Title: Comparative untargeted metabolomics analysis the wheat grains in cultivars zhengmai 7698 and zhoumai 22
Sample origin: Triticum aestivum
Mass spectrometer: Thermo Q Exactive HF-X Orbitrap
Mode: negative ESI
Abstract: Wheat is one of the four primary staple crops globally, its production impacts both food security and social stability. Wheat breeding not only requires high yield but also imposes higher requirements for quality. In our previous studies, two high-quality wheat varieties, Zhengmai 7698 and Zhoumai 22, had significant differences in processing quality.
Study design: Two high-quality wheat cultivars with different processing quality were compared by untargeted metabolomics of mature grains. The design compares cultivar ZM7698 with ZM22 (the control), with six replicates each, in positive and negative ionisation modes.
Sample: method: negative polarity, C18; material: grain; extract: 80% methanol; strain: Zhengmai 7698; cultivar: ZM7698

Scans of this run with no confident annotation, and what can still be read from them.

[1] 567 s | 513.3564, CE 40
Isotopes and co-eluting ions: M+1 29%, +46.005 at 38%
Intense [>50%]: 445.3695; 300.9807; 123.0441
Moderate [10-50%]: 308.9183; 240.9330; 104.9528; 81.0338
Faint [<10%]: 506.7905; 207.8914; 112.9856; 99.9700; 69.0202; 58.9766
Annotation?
Best ion formula, uncertain: C30H50NaO5-. This ion alone may not settle the call.

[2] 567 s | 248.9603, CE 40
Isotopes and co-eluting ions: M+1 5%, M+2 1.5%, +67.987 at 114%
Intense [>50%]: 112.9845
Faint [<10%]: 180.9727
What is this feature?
Best ion formula, uncertain: C10H2O6P-. Possibly formed in the source. Some main peaks are unassigned, so the spectrum may be mixed.

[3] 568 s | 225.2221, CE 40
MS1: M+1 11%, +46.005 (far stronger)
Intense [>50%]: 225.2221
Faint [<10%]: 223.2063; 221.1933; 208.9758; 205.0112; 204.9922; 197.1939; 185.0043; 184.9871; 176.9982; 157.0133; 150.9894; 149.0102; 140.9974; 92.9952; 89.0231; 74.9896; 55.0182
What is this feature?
Best ion formula, uncertain: C15H29O-. This ion alone may not settle the call.

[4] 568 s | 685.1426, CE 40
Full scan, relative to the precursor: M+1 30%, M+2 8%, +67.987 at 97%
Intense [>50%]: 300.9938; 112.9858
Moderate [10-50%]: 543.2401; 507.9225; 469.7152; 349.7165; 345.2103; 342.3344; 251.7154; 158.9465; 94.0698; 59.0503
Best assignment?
Likely inorganic or metal-containing ion. A better scan would help confirm this.

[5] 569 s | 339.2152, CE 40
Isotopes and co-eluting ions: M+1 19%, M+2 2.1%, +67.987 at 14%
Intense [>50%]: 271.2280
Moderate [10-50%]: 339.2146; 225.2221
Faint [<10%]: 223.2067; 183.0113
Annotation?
Composition C17H32NaO5-; not identified further. This ion alone may not settle the call.

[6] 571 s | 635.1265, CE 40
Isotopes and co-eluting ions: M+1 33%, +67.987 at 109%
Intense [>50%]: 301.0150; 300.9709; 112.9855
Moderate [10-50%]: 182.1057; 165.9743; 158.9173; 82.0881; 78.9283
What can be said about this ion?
Likely inorganic or metal-containing ion.

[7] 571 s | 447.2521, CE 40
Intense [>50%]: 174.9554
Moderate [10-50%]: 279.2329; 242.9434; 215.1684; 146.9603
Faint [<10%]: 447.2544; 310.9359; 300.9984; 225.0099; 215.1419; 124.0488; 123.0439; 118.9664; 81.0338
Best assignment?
Likely formula C22H41O7P ([M-H]-, ion C22H40O7P-). Some main peaks are unassigned, so the spectrum may be mixed. The spectrum may be mixed.

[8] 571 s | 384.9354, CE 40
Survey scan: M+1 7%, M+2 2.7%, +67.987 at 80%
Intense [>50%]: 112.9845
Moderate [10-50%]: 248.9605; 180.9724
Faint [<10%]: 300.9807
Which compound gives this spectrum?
Reads as salt cluster ion (C6O6F9Na2-).

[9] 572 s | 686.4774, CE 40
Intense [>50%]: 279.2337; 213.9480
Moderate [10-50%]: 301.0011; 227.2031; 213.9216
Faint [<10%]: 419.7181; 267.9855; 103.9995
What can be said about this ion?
Best ion formula, uncertain: C37H69NO8P-. Some main peaks are unassigned, so the spectrum may be mixed. The spectrum may be mixed.

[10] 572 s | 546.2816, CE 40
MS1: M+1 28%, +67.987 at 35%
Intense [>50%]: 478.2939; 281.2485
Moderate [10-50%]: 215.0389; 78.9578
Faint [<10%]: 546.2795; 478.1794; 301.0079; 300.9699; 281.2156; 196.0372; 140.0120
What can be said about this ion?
Best ion formula, uncertain: C24H46NNaO9P-. This ion alone may not settle the call.

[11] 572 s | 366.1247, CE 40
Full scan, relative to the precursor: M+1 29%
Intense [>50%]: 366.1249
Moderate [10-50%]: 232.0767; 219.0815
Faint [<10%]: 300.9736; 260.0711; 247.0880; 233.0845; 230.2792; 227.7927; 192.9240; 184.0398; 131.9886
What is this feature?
Not annotated.

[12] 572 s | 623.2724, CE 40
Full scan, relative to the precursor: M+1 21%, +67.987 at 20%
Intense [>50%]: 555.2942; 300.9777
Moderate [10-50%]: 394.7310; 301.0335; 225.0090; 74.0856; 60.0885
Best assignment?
Best ion formula, uncertain: C26H48NaO13S-. This ion alone may not settle the call. Some main peaks are unassigned, so the spectrum may be mixed.

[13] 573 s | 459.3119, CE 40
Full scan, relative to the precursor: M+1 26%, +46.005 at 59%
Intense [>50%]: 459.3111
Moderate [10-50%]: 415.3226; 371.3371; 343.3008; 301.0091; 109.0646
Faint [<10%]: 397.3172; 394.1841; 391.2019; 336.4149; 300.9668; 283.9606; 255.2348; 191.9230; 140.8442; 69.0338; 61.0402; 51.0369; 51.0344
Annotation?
Likely formula C28H44O5 ([M-H]-, ion C28H43O5-).

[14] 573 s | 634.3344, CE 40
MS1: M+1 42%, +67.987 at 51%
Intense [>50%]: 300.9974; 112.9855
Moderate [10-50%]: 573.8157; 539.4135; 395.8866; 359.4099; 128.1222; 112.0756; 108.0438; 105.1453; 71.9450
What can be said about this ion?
Best ion formula, uncertain: C28H54NNaO11P-. This ion alone may not settle the call.

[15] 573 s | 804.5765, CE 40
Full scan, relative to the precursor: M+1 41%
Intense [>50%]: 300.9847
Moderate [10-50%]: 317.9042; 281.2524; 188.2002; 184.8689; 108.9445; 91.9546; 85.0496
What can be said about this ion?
Composition C43H83NO10P-; not identified further.

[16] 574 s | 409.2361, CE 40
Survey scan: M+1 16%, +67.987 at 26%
Intense [>50%]: 152.9950 [C3H6O5P-]
Moderate [10-50%]: 409.2368 [precursor]; 78.9579 [O3P-]
Faint [<10%]: 341.3093; 321.0051; 300.9819; 255.2375; 171.0075; 150.9799; 96.9692 [H2O4P-]
Identity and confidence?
Likely the lipid LPA 16:0 (C19H39O7P, [M-H]-).

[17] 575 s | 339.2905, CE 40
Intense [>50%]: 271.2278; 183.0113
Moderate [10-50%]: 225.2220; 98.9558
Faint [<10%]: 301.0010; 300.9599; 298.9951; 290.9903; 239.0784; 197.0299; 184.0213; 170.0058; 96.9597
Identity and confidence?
Composition C21H39O3-; not identified further. A better scan would help confirm this. The spectrum may be mixed.

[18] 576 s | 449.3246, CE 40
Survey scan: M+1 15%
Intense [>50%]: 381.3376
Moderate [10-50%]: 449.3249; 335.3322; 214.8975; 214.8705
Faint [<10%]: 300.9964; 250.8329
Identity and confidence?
Best ion formula, uncertain: C25H46NaO5-. This ion alone may not settle the call.

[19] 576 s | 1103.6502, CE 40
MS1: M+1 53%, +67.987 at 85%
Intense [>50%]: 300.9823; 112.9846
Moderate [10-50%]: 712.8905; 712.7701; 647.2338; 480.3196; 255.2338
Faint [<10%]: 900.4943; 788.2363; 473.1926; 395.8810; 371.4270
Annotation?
Best ion formula, uncertain: C60H95O18-. A better scan would help confirm this.
